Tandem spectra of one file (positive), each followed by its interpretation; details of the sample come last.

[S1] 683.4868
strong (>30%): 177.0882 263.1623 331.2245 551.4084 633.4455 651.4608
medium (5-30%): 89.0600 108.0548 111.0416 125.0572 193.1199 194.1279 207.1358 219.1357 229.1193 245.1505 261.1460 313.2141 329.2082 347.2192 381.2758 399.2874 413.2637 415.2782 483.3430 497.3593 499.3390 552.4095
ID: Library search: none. Formula: undetermined. Low-mass fragments fit 89.0600 C4H9O2+. tR 6.8 min.

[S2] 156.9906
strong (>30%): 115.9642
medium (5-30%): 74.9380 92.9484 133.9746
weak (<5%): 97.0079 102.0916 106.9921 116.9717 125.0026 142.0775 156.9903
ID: Reads as inorganic or metal-containing ion. Confidence 0.80. tR 6.8 min.

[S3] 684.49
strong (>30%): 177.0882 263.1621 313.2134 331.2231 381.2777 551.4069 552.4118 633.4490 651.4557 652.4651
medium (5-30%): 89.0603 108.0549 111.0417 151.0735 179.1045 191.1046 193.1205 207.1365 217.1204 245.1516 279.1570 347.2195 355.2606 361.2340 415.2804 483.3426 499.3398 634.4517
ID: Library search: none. Formula: undetermined. Low-mass fragments fit 89.0603 C4H9O2+. tR 6.8 min.

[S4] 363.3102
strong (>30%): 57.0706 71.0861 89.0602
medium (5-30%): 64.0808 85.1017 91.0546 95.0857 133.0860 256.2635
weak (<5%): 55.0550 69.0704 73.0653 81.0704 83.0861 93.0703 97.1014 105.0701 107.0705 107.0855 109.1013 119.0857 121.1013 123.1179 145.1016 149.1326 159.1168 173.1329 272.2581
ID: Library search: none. Formula: undetermined. Low-mass fragments fit 95.0857 C7H11+, 91.0546 C7H7+, 89.0602 C4H9O2+, 85.1017 C6H13+, 71.0861 C5H11+. tR 6.8 min.

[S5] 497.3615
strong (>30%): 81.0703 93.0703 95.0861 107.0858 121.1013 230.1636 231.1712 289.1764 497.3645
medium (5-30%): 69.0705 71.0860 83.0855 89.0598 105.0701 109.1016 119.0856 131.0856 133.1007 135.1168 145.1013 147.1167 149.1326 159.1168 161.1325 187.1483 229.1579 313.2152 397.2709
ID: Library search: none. Formula: undetermined. Low-mass fragments fit 119.0856 C9H11+, 109.1016 C8H13+, 107.0858 C8H11+, 105.0701 C8H9+, 95.0861 C7H11+, 93.0703 C7H9+, 89.0598 C4H9O2+, 81.0703 C6H9+. tR 6.8 min.

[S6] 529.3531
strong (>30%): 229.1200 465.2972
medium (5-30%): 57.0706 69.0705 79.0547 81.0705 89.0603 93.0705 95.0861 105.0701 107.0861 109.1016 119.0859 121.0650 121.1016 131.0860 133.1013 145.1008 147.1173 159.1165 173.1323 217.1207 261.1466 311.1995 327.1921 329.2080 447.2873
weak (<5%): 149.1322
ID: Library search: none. Formula: undetermined. Low-mass fragments fit 119.0859 C9H11+, 109.1016 C8H13+, 107.0861 C8H11+, 95.0861 C7H11+, 93.0705 C7H9+, 89.0603 C4H9O2+, 81.0705 C6H9+, 79.0547 C6H7+. tR 6.8 min.

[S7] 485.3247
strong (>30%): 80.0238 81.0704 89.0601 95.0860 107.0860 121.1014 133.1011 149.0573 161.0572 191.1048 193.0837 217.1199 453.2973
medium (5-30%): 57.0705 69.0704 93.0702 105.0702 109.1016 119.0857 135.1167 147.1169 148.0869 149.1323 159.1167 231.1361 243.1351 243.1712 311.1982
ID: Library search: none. Formula: undetermined. Low-mass fragments fit 119.0857 C9H11+, 109.1016 C8H13+, 107.0860 C8H11+, 95.0860 C7H11+, 93.0702 C7H9+, 89.0601 C4H9O2+, 81.0704 C6H9+, 69.0704 C5H9+. tR 6.8 min.

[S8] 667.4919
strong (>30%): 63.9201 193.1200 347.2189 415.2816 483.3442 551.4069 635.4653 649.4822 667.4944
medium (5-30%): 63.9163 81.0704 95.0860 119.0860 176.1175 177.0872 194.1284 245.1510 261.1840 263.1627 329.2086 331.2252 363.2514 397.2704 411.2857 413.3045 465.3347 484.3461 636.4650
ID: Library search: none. Formula: undetermined. Low-mass fragments fit 119.0860 C9H11+, 95.0860 C7H11+, 81.0704 C6H9+. tR 6.8 min.

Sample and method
Organism: Euphorbiaceae
MS platform: Q-Exactive Plus
Preparation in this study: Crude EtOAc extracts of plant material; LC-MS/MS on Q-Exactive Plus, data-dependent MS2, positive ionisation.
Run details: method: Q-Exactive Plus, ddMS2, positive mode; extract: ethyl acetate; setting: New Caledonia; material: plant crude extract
Title: New Caledonian Euphorbiaceae part2
